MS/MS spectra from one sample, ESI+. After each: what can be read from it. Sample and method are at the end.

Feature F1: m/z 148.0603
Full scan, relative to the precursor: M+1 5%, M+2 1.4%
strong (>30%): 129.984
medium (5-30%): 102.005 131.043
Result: Best ion formula, uncertain: C5H10NO4+. A better scan would help confirm this. Some main peaks are unassigned, so the spectrum may be mixed. Eluted at 365 s. Energy setting: 35.

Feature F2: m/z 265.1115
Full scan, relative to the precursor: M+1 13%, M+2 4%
strong (>30%): 122.060 [C7H8NO+] 144.067
medium (5-30%): 149.042 [C9H9S+]
Result: Tentatively Thiamine, Cc1ncc(C[n+]2csc(CCO)c2C)c(N)n1 (C12H17N4OS, [M]+). A better scan would help confirm this. Confidence 0.60. Eluted at 366 s. Energy setting: 35.
Structure candidates for C12H17N4OS [M]+, most likely first: Thiamine, Cc1ncc(C[n+]2csc(CCO)c2C)c(N)n1 (60%); Cc1nc(N)cc(C[n+]2csc(CCO)c2C)n1 (3%); something else (37%)

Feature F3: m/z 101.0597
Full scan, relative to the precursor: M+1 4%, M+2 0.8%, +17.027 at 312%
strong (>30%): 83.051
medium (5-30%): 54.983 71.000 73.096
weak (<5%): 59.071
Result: Best ion formula, uncertain: C5H9O2+. Eluted at 414 s. Energy setting: 35.

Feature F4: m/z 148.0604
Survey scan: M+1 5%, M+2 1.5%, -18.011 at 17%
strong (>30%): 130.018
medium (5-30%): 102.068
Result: Best ion formula, uncertain: C5H10NO4+. A better scan would help confirm this. Some main peaks are unassigned, so the spectrum may be mixed. Eluted at 369 s. Energy setting: 35.

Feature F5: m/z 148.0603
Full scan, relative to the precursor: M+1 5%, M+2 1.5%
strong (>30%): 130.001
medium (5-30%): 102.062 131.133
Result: Best ion formula, uncertain: C5H10NO4+. A better scan would help confirm this. Some main peaks are unassigned, so the spectrum may be mixed. Eluted at 364 s. Energy setting: 35.

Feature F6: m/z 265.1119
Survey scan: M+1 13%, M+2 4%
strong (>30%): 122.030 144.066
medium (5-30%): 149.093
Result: Best ion formula, uncertain: C12H17N4OS+. A better scan would help confirm this. Some main peaks are unassigned, so the spectrum may be mixed. Eluted at 362 s. Energy setting: 35.

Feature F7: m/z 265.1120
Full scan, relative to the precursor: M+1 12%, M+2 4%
strong (>30%): 122.074 [C3H12N3S+] 144.063
medium (5-30%): 149.079
Result: Tentatively Thiamine, Cc1ncc(C[n+]2csc(CCO)c2C)c(N)n1 (C12H17N4OS, [M]+). A better scan would help confirm this. Confidence 0.60. Eluted at 367 s. Energy setting: 35.
Structure candidates for C12H17N4OS [M]+, most likely first: Thiamine, Cc1ncc(C[n+]2csc(CCO)c2C)c(N)n1 (60%); Cc1nc(N)cc(C[n+]2csc(CCO)c2C)n1 (3%); something else (37%)

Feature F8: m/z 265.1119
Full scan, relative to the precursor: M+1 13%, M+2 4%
strong (>30%): 122.064 [C4H12NOS+] 146.055
medium (5-30%): 123.065 124.064 145.090
weak (<5%): 158.090
Result: [M]+ of C12H17N4OS, probably Thiamine, Cc1ncc(C[n+]2csc(CCO)c2C)c(N)n1. A better scan would help confirm this. Confidence 0.82. Eluted at 349 s. Energy setting: 35.
Structure candidates for C12H17N4OS [M]+, most likely first: Thiamine, Cc1ncc(C[n+]2csc(CCO)c2C)c(N)n1 (82%); something else (18%)

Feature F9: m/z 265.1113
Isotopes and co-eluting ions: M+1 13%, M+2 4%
strong (>30%): 122.064 [C4H12NOS+] 144.043
Result: Tentatively Thiamine, Cc1ncc(C[n+]2csc(CCO)c2C)c(N)n1 (C12H17N4OS, [M]+). A better scan would help confirm this. Confidence 0.60. Eluted at 361 s. Energy setting: 35.
Structure candidates for C12H17N4OS [M]+, most likely first: Thiamine, Cc1ncc(C[n+]2csc(CCO)c2C)c(N)n1 (60%); Cc1nc(N)cc(C[n+]2csc(CCO)c2C)n1 (3%); something else (37%)

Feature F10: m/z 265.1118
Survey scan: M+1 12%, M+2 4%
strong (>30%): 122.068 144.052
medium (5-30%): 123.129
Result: Best ion formula, uncertain: C12H17N4OS+. A better scan would help confirm this. Some main peaks are unassigned, so the spectrum may be mixed. Eluted at 351 s. Energy setting: 35.

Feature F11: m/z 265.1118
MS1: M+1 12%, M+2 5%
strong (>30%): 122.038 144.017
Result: Tentatively Thiamine, Cc1ncc(C[n+]2csc(CCO)c2C)c(N)n1 (C12H17N4OS, [M]+). A better scan would help confirm this. Confidence 0.60. Eluted at 359 s. Energy setting: 35.
Structure candidates for C12H17N4OS [M]+, most likely first: Thiamine, Cc1ncc(C[n+]2csc(CCO)c2C)c(N)n1 (60%); Cc1nc(N)cc(C[n+]2csc(CCO)c2C)n1 (3%); something else (37%)

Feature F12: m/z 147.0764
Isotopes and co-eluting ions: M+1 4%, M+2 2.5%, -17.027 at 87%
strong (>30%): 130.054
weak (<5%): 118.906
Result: Best ion formula, uncertain: C5H11N2O3+. Some main peaks are unassigned, so the spectrum may be mixed. Eluted at 364 s. Energy setting: 35.

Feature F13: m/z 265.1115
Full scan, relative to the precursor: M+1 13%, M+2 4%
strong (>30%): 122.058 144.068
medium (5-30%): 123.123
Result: Tentatively Thiamine, Cc1ncc(C[n+]2csc(CCO)c2C)c(N)n1 (C12H17N4OS, [M]+). A better scan would help confirm this. Confidence 0.60. Eluted at 353 s. Energy setting: 35.
Structure candidates for C12H17N4OS [M]+, most likely first: Thiamine, Cc1ncc(C[n+]2csc(CCO)c2C)c(N)n1 (60%); Cc1nc(N)cc(C[n+]2csc(CCO)c2C)n1 (3%); something else (37%)

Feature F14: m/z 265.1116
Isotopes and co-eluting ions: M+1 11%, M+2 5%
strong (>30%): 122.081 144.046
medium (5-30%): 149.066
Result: Best ion formula, uncertain: C12H17N4OS+. A better scan would help confirm this. Some main peaks are unassigned, so the spectrum may be mixed. Eluted at 364 s. Energy setting: 35.

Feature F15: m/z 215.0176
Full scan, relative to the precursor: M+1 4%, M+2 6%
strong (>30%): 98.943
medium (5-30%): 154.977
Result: Likely inorganic or metal-containing ion. Confidence 0.65. Eluted at 371 s. Energy setting: 35.

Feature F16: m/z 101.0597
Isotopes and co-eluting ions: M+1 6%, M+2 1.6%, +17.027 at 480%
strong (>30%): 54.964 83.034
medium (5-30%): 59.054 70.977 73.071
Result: Best ion formula, uncertain: C5H9O2+. Some main peaks are unassigned, so the spectrum may be mixed. Eluted at 416 s. Energy setting: 35.

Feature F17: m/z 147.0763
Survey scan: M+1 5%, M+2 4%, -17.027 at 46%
strong (>30%): 130.051 [C5H8NO3+]
medium (5-30%): 118.991
Result: Best ion formula, uncertain: C5H11N2O3+. A better scan would help confirm this. Confidence 0.88. Eluted at 366 s. Energy setting: 35.

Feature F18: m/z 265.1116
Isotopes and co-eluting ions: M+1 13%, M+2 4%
strong (>30%): 122.072 [C6H8N3+] 144.024 [C4H6N3OS+]
Result: Best ion formula, uncertain: C12H17N4OS+. A better scan would help confirm this. Confidence 0.69. Eluted at 358 s. Energy setting: 35.

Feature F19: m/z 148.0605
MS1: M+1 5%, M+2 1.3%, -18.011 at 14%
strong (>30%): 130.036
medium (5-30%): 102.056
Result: The ion is C5H10NO4+. This ion alone may not settle the call. Some main peaks are unassigned, so the spectrum may be mixed. Eluted at 367 s. Energy setting: 35.

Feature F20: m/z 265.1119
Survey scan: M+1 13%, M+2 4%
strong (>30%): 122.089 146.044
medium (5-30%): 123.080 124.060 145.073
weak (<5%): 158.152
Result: The ion is C12H17N4OS+. A better scan would help confirm this. Some main peaks are unassigned, so the spectrum may be mixed. Eluted at 350 s. Energy setting: 35.

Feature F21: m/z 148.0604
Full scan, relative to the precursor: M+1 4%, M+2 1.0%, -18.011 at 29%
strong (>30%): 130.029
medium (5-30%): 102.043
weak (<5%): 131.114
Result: Best ion formula, uncertain: C5H10NO4+. A better scan would help confirm this. Some main peaks are unassigned, so the spectrum may be mixed. Eluted at 373 s. Energy setting: 35.

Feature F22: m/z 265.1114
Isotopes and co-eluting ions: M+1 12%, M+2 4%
strong (>30%): 122.075 [C3H12N3S+] 144.077
medium (5-30%): 123.119
Result: Tentatively Thiamine, Cc1ncc(C[n+]2csc(CCO)c2C)c(N)n1 (C12H17N4OS, [M]+). Confidence 0.64. Eluted at 356 s. Energy setting: 35.
Structure candidates for C12H17N4OS [M]+, most likely first: Thiamine, Cc1ncc(C[n+]2csc(CCO)c2C)c(N)n1 (64%); Cc1nc(N)cc(C[n+]2csc(CCO)c2C)n1 (4%); something else (32%)

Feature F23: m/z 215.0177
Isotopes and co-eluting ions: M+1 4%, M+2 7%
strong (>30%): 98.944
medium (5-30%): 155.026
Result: Likely inorganic or metal-containing ion. Confidence 0.65. Eluted at 369 s. Energy setting: 35.

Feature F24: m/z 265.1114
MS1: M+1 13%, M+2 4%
strong (>30%): 122.024 144.055 [C8H6N3+]
medium (5-30%): 123.125
Result: Tentatively Thiamine, Cc1ncc(C[n+]2csc(CCO)c2C)c(N)n1 (C12H17N4OS, [M]+). A better scan would help confirm this. Confidence 0.60. Eluted at 354 s. Energy setting: 35.
Structure candidates for C12H17N4OS [M]+, most likely first: Thiamine, Cc1ncc(C[n+]2csc(CCO)c2C)c(N)n1 (60%); Cc1nc(N)cc(C[n+]2csc(CCO)c2C)n1 (3%); something else (37%)

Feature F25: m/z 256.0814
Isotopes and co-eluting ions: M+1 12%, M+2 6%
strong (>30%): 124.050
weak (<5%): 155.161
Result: The ion is C11H14NO6+. A better scan would help confirm this. Some main peaks are unassigned, so the spectrum may be mixed. Eluted at 417 s. Energy setting: 35.

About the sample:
Listed for the study as a whole: Physcomitrium patens, blank sample
Acquired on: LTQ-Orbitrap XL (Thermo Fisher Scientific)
Run details: strain: Gransden; organism: Physcomitrium patens; treatment: 18O treatment; tissue: gametophore
Study: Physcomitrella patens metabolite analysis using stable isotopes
